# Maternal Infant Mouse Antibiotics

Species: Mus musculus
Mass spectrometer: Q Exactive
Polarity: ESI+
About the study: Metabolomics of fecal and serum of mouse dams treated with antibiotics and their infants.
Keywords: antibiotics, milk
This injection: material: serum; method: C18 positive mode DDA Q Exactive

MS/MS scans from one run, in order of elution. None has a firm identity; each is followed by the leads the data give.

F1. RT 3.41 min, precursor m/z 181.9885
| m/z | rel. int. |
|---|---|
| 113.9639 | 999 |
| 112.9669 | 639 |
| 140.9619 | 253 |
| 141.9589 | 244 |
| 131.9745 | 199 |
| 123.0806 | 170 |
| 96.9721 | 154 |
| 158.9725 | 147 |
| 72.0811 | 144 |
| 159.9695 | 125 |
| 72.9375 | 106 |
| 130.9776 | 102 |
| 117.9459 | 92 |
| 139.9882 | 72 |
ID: Reads as inorganic or metal-containing ion.

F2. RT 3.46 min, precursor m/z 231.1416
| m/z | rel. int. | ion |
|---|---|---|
| 195.1381 | 999 | C12H19O2+ (H4S lost) |
| 135.1170 | 435 | C10H15+ (C2H8O2S lost) |
| 137.0963 | 423 | C9H13O+ (C3H10OS lost) |
| 177.1276 | 356 | C12H17O+ (H6OS lost) |
| 121.1014 | 323 | C9H13+ |
| 97.0649 | 276 | C6H9O+ |
| 149.1326 | 268 | C11H17+ (CH6O2S lost) |
| 69.0703 | 250 | C5H9+ |
| 95.0856 | 216 | C7H11+ |
| 109.1013 | 212 | C8H13+ |
| 196.1415 | 210 |  |
| 153.1275 | 192 | C10H17O+ (C2H6OS lost) |
| 107.0856 | 192 | C8H11+ |
| 144.1385 | 153 |  |
ID: Composition C12H23O2S+; not identified further. This scan alone may not settle the call.

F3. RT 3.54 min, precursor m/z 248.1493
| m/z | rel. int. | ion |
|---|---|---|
| 124.0872 | 999 |  |
| 208.9438 | 836 |  |
| 101.0598 | 823 | C5H9O2+ |
| 59.0497 | 524 | C3H7O+ |
| 97.0649 | 444 | C6H9O+ |
| 226.9543 | 439 |  |
| 91.8928 | 432 |  |
| 95.0856 | 423 | C7H11+ |
| 97.1012 | 416 | C7H13+ |
| 71.0495 | 412 | C4H7O+ |
| 57.0340 | 396 | C3H5O+ |
| 113.0599 | 371 | C6H9O2+ |
| 81.0701 | 365 | C6H9+ |
| 99.0442 | 362 | C5H7O2+ |
ID: Likely formula C11H18O5 ([M+NH4]+, ion C11H22NO5+). This scan alone may not settle the call.

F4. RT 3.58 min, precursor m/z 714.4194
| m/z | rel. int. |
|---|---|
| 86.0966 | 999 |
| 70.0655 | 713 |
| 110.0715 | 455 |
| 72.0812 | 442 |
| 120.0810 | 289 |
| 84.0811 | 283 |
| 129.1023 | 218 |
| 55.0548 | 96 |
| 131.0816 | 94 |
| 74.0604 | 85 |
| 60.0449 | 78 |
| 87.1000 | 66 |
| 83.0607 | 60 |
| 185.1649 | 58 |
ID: By mass alone: 131.0816 C5H11N2O2+, 129.1023 C6H13N2O+, 120.0810 C8H10N+, 110.0715 C5H8N3+, 86.0966 C5H12N+, 84.0811 C5H10N+, 83.0607 C4H7N2+, 74.0604 C3H8NO+, 72.0812 C4H10N+, 70.0655 C4H8N+, 60.0449 C2H6NO+.

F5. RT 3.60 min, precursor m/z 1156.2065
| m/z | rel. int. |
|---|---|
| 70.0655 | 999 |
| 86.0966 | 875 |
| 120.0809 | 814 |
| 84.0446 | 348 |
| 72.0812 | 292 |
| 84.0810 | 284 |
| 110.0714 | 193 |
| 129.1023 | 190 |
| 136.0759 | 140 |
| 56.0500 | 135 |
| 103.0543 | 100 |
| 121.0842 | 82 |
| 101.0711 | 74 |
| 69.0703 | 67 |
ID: By mass alone: 136.0759 C8H10NO+, 129.1023 C6H13N2O+, 120.0809 C8H10N+, 110.0714 C5H8N3+, 103.0543 C8H7+, 101.0711 C4H9N2O+, 86.0966 C5H12N+, 84.0810 C5H10N+, 84.0446 C4H6NO+, 72.0812 C4H10N+, 70.0655 C4H8N+, 69.0703 C5H9+, 56.0500 C3H6N+.

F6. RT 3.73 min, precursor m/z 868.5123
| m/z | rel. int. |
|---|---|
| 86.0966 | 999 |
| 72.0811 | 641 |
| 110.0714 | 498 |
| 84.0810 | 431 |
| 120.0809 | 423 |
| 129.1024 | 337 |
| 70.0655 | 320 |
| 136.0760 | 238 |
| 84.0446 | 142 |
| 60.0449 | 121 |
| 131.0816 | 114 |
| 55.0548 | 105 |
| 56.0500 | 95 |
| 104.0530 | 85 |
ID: By mass alone: 136.0760 C8H10NO+, 131.0816 C5H11N2O2+, 129.1024 C6H13N2O+, 120.0809 C8H10N+, 110.0714 C5H8N3+, 86.0966 C5H12N+, 84.0810 C5H10N+, 84.0446 C4H6NO+, 72.0811 C4H10N+, 70.0655 C4H8N+, 60.0449 C2H6NO+, 56.0500 C3H6N+, 55.0548 C4H7+.

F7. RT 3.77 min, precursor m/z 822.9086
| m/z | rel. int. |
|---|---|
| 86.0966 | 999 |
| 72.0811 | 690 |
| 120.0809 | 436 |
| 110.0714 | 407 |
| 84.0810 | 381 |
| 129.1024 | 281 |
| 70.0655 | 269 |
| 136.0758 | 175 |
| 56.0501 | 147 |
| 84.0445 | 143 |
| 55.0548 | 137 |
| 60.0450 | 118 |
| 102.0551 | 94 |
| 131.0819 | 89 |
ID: By mass alone: 136.0758 C8H10NO+, 131.0819 C5H11N2O2+, 129.1024 C6H13N2O+, 120.0809 C8H10N+, 110.0714 C5H8N3+, 102.0551 C4H8NO2+, 86.0966 C5H12N+, 84.0810 C5H10N+, 84.0445 C4H6NO+, 72.0811 C4H10N+, 70.0655 C4H8N+, 60.0450 C2H6NO+, 55.0548 C4H7+.

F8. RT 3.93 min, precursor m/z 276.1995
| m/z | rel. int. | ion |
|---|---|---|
| 259.1729 | 999 | C14H27O2S+ (NH3 lost) |
| 163.1483 | 667 | C12H19+ |
| 181.1589 | 372 | C12H21O+ (C2H9NOS lost) |
| 213.9229 | 354 |  |
| 83.0857 | 351 | C6H11+ |
| 61.0111 | 250 | C2H5S+ |
| 81.0701 | 234 | C6H9+ |
| 123.1170 | 233 | C9H15+ |
| 260.1765 | 184 |  |
| 107.0856 | 172 | C8H11+ |
| 121.1013 | 159 | C9H13+ |
| 97.1013 | 127 | C7H13+ |
| 125.0962 | 123 | C8H13O+ |
| 199.1693 | 122 | C12H23O2+ (C2H7NS lost) |
ID: Best ion formula, uncertain: C14H30NO2S+. This scan alone may not settle the call.

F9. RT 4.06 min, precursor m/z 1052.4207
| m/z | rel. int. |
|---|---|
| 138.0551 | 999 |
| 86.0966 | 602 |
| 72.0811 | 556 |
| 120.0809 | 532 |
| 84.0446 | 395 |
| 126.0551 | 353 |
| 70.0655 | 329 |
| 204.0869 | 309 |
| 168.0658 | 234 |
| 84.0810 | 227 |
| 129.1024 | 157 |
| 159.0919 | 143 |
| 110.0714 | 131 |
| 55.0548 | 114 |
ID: By mass alone: 168.0658 C8H10NO3+, 159.0919 C10H11N2+, 138.0551 C7H8NO2+, 129.1024 C6H13N2O+, 126.0551 C6H8NO2+, 120.0809 C8H10N+, 110.0714 C5H8N3+, 86.0966 C5H12N+, 84.0810 C5H10N+, 84.0446 C4H6NO+, 72.0811 C4H10N+, 70.0655 C4H8N+.

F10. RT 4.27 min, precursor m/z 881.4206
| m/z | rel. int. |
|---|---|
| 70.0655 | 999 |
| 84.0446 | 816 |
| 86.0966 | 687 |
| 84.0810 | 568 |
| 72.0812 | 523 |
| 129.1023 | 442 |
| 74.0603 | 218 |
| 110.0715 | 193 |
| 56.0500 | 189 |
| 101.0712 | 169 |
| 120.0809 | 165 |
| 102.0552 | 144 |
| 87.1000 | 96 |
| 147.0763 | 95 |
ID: By mass alone: 147.0763 C5H11N2O3+, 129.1023 C6H13N2O+, 120.0809 C8H10N+, 110.0715 C5H8N3+, 102.0552 C4H8NO2+, 101.0712 C4H9N2O+, 86.0966 C5H12N+, 84.0810 C5H10N+, 84.0446 C4H6NO+, 74.0603 C3H8NO+, 72.0812 C4H10N+, 70.0655 C4H8N+, 56.0500 C3H6N+.

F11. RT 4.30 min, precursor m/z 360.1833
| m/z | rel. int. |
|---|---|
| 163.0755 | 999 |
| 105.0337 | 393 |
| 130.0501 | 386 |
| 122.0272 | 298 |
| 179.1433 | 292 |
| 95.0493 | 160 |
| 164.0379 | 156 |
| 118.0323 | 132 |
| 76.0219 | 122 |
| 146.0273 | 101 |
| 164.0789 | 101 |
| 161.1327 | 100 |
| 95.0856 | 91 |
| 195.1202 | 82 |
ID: Formula candidates: C17H30NO5S+ (score 0.59, explains 96%). If right, neutral C17H29NO5S, [M+H]+. Under C17H30NO5S+: fragments: 195.1202 C12H19S+, 179.1433 C12H19O+, 164.0379 C5H10NO3S+, 163.0755 C10H11O2+, 161.1327 C12H17+, 146.0273 C5H8NO2S+, 130.0501 C5H8NO3+, 122.0272 C3H8NO2S+, 118.0323 C4H8NOS+, 105.0337 C7H5O+, 95.0856 C7H11+, 95.0493 C6H7O+, 76.0219 C2H6NS+.

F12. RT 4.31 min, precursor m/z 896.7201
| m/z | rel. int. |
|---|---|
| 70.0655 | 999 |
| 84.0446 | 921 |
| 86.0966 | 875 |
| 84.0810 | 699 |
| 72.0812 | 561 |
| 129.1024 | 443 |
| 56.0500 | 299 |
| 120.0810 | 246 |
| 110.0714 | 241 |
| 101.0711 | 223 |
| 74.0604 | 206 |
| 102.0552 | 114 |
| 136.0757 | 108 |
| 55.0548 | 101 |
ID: By mass alone: 136.0757 C8H10NO+, 129.1024 C6H13N2O+, 120.0810 C8H10N+, 110.0714 C5H8N3+, 102.0552 C4H8NO2+, 101.0711 C4H9N2O+, 86.0966 C5H12N+, 84.0810 C5H10N+, 84.0446 C4H6NO+, 74.0604 C3H8NO+, 72.0812 C4H10N+, 70.0655 C4H8N+, 56.0500 C3H6N+.

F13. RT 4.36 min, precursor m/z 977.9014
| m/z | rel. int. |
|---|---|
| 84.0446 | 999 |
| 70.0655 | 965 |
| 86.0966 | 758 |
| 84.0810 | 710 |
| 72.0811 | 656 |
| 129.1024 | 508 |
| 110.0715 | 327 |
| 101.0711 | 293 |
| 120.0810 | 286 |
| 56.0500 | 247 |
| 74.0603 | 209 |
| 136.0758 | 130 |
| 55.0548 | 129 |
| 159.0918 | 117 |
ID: By mass alone: 159.0918 C10H11N2+, 136.0758 C8H10NO+, 129.1024 C6H13N2O+, 120.0810 C8H10N+, 110.0715 C5H8N3+, 101.0711 C4H9N2O+, 86.0966 C5H12N+, 84.0810 C5H10N+, 84.0446 C4H6NO+, 74.0603 C3H8NO+, 72.0811 C4H10N+, 70.0655 C4H8N+, 56.0500 C3H6N+, 55.0548 C4H7+.

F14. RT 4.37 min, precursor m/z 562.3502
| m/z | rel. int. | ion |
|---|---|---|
| 184.0735 | 999 | C5H15NO4P+ |
| 104.1071 | 966 | C5H14NO+ |
| 86.0966 | 233 | C5H12N+ |
| 125.0000 | 93 | C2H6O4P+ |
| 60.0813 | 60 | C3H10N+ |
| 185.0769 | 45 |  |
| 105.1105 | 35 |  |
| 544.3395 | 28 |  |
| 526.3282 | 27 |  |
| 71.0734 | 12 |  |
| 258.1100 | 11 |  |
ID: Likely the lipid PC 20:2 (C28H52NO8P, [M+H]+).

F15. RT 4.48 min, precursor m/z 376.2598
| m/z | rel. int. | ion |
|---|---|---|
| 376.2599 | 999 | C21H34N3O3+ precursor |
| 302.1866 | 161 | C17H24N3O2+ (C4H10O lost) |
| 57.0704 | 149 | C4H9+ from *C(C)(C)C |
| 293.1863 | 87 | C16H25N2O3+ (C5H9N lost) |
| 209.1286 | 70 | C11H17N2O2+ |
| 292.2021 | 63 | C16H26N3O2+ from *Nc1cc(NC(=O)C(C)(C)C)cc(NC(=O)C(C)(C)C)c1 |
| 275.1756 | 36 | C16H23N2O2+ from *c1cc(NC(=O)C(C)(C)C)cc(NC(=O)C(C)(C)C)c1 |
| 303.1900 | 31 |  |
| 218.1291 | 18 | C12H16N3O+ |
| 294.1899 | 15 |  |
| 358.2493 | 14 | C21H32N3O2+ (H2O lost) |
| 219.1131 | 12 | C12H15N2O2+ |
| 126.0551 | 11 | C6H8NO2+ |
| 210.1127 | 11 | C11H16NO3+ |
ID: [M+H]+ of C21H33N3O3, probably CC(C)(C)C(=O)Nc1cc(NC(=O)C(C)(C)C)cc(NC(=O)C(C)(C)C)c1. Class: Benzene and substituted derivatives.
Structure candidates for C21H33N3O3 [M+H]+, most likely first: 0.76 CC(C)(C)C(=O)Nc1cc(NC(=O)C(C)(C)C)cc(NC(=O)C(C)(C)C)c1; 0.24 not listed

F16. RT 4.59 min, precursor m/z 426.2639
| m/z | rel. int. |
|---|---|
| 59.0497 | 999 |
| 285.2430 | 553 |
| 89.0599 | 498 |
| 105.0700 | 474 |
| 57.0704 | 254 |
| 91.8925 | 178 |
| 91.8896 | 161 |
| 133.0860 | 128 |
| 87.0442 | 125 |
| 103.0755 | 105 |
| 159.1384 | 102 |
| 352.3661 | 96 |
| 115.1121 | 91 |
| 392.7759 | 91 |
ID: By mass alone: 159.1384 C9H19O2+, 133.0860 C6H13O3+, 115.1121 C7H15O+, 105.0700 C8H9+, 103.0755 C5H11O2+, 89.0599 C4H9O2+, 87.0442 C4H7O2+, 59.0497 C3H7O+, 57.0704 C4H9+.

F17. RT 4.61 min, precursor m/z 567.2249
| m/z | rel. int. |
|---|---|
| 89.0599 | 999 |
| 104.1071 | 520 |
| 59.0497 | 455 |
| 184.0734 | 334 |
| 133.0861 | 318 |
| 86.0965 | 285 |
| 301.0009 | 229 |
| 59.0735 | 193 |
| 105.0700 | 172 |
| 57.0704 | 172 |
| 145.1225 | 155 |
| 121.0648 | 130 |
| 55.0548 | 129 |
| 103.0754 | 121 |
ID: By mass alone: 145.1225 C8H17O2+, 133.0861 C6H13O3+, 121.0648 C8H9O+, 105.0700 C8H9+, 104.1071 C5H14NO+, 103.0754 C5H11O2+, 89.0599 C4H9O2+, 86.0965 C5H12N+, 59.0497 C3H7O+, 57.0704 C4H9+. Formula candidates: C19H39N2O17+ (score 0.20, explains 93%).

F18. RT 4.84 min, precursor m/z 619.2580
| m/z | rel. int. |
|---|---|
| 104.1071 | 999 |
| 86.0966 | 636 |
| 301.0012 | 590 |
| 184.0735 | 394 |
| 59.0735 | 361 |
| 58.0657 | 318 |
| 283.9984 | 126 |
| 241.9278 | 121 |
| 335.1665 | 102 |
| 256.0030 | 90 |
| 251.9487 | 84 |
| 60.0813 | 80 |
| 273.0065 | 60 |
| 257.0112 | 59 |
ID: By mass alone: 104.1071 C5H14NO+, 86.0966 C5H12N+, 60.0813 C3H10N+, 58.0657 C3H8N+.

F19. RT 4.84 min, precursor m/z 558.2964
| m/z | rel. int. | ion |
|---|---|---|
| 86.0966 | 999 | C5H12N+ |
| 162.9559 | 496 | C2H5KO4P+ |
| 104.1071 | 482 | C5H14NO+ |
| 89.0598 | 247 |  |
| 184.0737 | 154 |  |
| 499.2226 | 142 | C23H41KO7P+ (C3H9N lost) |
| 133.0863 | 95 |  |
| 101.0963 | 71 | C6H13O+ |
| 71.0733 | 70 |  |
| 59.0497 | 69 | C3H7O+ |
| 545.0445 | 61 |  |
| 240.1001 | 60 |  |
| 338.8655 | 56 |  |
| 228.9406 | 52 |  |
ID: Tentatively the lipid LPC 18:2 (C26H50NO7P, [M+K]+).

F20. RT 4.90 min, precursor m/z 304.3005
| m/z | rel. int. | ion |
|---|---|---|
| 304.3002 | 999 | C21H38N+ precursor |
| 91.0543 | 543 | C7H7+ |
| 208.8833 | 319 |  |
| 212.2375 | 300 | C14H30N+ (C7H8 lost) |
| 226.8941 | 216 |  |
| 58.0657 | 192 | C3H8N+ |
| 280.8678 | 75 |  |
| 253.8817 | 52 |  |
| 199.1694 | 36 |  |
| 213.2411 | 32 |  |
| 190.8725 | 31 |  |
| 180.8882 | 28 |  |
| 92.0577 | 22 |  |
| 69.0703 | 22 | C5H9+ |
ID: [M]+ of C21H38N; a weak lead is Benzododecinium, CCCCCCCCCCCC[N+](C)(C)Cc1ccccc1 or something close to it.
Structure candidates for C21H38N [M]+, most likely first: 0.63 Benzododecinium, CCCCCCCCCCCC[N+](C)(C)Cc1ccccc1; 0.37 not listed

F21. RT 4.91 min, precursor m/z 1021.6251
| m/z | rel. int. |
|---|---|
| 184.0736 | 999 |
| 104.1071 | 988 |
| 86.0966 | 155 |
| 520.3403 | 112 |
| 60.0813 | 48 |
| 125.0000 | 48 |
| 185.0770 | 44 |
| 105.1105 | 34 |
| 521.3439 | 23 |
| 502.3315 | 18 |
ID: By mass alone: 104.1071 C5H14NO+, 86.0966 C5H12N+.

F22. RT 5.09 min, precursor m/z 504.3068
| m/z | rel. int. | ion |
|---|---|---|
| 363.2897 | 999 | C23H39O3+ |
| 62.0605 | 880 | C2H8NO+ |
| 81.0701 | 320 | C6H9+ |
| 67.0546 | 266 | C5H7+ |
| 95.0856 | 254 | C7H11+ |
| 93.0700 | 202 | C7H9+ |
| 364.2929 | 190 |  |
| 121.1014 | 182 | C9H13+ |
| 332.2951 | 171 | C22H38NO+ |
| 107.0856 | 167 | C8H11+ |
| 79.0545 | 146 | C6H7+ |
| 289.2529 | 134 | C20H33O+ |
| 135.1170 | 121 | C10H15+ |
| 98.9842 | 108 | H4O4P+ |
ID: Tentatively the lipid LPE 20:3 (C25H46NO7P, [M+H]+).

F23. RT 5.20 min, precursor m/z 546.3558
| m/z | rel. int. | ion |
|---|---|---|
| 104.1071 | 999 | C5H14NO+ |
| 184.0735 | 877 | C5H15NO4P+ |
| 86.0966 | 251 | C5H12N+ |
| 125.0000 | 81 | C2H6O4P+ |
| 105.1105 | 78 |  |
| 60.0813 | 71 | C3H10N+ |
| 185.0770 | 40 |  |
| 146.9818 | 27 |  |
| 87.1000 | 18 |  |
| 546.3552 | 15 | C28H53NO7P+ precursor |
| 71.0733 | 12 |  |
| 486.2675 | 12 |  |
ID: Likely the lipid LPC 20:3 (C28H52NO7P, [M+H]+).

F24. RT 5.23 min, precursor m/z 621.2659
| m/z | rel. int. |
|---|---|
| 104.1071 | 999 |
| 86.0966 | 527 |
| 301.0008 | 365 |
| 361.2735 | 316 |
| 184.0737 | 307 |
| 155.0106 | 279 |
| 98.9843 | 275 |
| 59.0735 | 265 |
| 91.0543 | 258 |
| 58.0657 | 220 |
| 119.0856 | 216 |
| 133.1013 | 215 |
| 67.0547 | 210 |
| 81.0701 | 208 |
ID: By mass alone: 133.1013 C10H13+, 119.0856 C9H11+, 104.1071 C5H14NO+, 91.0543 C7H7+, 86.0966 C5H12N+, 81.0701 C6H9+, 67.0547 C5H7+, 58.0657 C3H8N+.

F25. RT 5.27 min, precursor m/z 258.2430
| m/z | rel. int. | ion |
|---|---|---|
| 258.2430 | 999 | C15H32NO2+ precursor |
| 230.2480 | 883 | C14H32NO+ (CO lost) |
| 240.2324 | 454 | C15H30NO+ (H2O lost) |
| 207.8760 | 439 |  |
| 235.8709 | 259 |  |
| 231.2514 | 155 |  |
| 225.8865 | 152 |  |
| 72.0447 | 131 | C3H6NO+ |
| 57.0704 | 131 | C4H9+ |
| 241.2357 | 120 |  |
| 212.2376 | 91 | C14H30N+ (CH2O2 lost) |
| 62.0605 | 76 | C2H8NO+ |
| 235.8959 | 70 |  |
| 135.1169 | 54 | C10H15+ |
ID: Likely formula C15H31NO2 ([M+H]+, ion C15H32NO2+).
Structure candidates for C15H31NO2 [M+H]+, most likely first: 0.20 CCCCCCCCCCCCN(C=O)CCO (in silico); 0.80 not listed

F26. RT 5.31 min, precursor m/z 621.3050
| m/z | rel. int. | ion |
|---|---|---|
| 155.0106 | 999 | C3H8O5P+ |
| 98.9843 | 723 | H4O4P+ |
| 119.0857 | 697 | C9H11+ |
| 361.2742 | 592 | C23H37O3+ |
| 93.0700 | 555 | C7H9+ |
| 105.0701 | 514 | C8H9+ |
| 269.2269 | 471 | C20H29+ |
| 91.0543 | 449 | C7H7+ |
| 81.0701 | 443 | C6H9+ |
| 67.0546 | 420 | C5H7+ |
| 79.0546 | 378 | C6H7+ |
| 287.2373 | 361 | C20H31O+ |
| 95.0856 | 351 | C7H11+ |
| 133.1014 | 310 | C10H13+ |
ID: Tentatively the lipid LPI 20:4 (C29H49O12P, [M+H]+).

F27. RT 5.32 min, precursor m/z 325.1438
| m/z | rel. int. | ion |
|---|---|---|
| 179.0858 | 999 | C14H11+ |
| 207.1172 | 392 | C16H15+ |
| 205.0651 | 244 | C15H9O+ |
| 261.8954 | 181 |  |
| 180.0893 | 155 |  |
| 165.0705 | 83 | C13H9+ |
| 91.8921 | 81 |  |
| 251.1072 | 80 | C17H15O2+ (C3H6O2 lost) |
| 243.8848 | 79 |  |
| 303.9216 | 73 |  |
| 233.9004 | 72 |  |
| 206.0689 | 53 |  |
| 230.8695 | 51 |  |
| 280.9057 | 50 |  |
ID: Likely formula C20H20O4 ([M+H]+, ion C20H21O4+). This scan alone may not settle the call.

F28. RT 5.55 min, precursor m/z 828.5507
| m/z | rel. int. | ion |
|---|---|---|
| 146.9820 | 999 | C2H5NaO4P+ |
| 86.0966 | 810 | C5H12N+ |
| 104.1072 | 290 | C5H14NO+ |
| 184.0735 | 248 |  |
| 57.0704 | 139 | C4H9+ |
| 95.0857 | 105 | C7H11+ |
| 91.8907 | 100 |  |
| 81.0700 | 97 | C6H9+ |
| 67.0546 | 97 | C5H7+ |
| 71.0734 | 89 |  |
| 79.0545 | 69 | C6H7+ |
| 71.0860 | 63 | C5H11+ |
| 792.5311 | 59 |  |
| 627.8967 | 58 |  |
ID: Tentatively the lipid PC 38:6 (C46H80NO8P, [M+Na]+).

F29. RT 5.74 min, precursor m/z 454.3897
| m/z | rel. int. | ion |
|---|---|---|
| 85.0286 | 999 | C4H5O2+ |
| 454.3893 | 239 | C27H52NO4+ precursor |
| 90.9768 | 168 |  |
| 60.0813 | 143 | C3H10N+ |
| 89.0598 | 92 |  |
| 91.8913 | 92 |  |
| 257.7320 | 69 |  |
| 87.0444 | 68 | C4H7O2+ |
| 138.8601 | 66 |  |
| 213.9067 | 65 |  |
| 156.8161 | 65 |  |
| 79.9300 | 55 |  |
| 53.9421 | 55 |  |
| 76.0936 | 54 |  |
ID: Composition C27H52NO4+; not identified further. This scan alone may not settle the call.
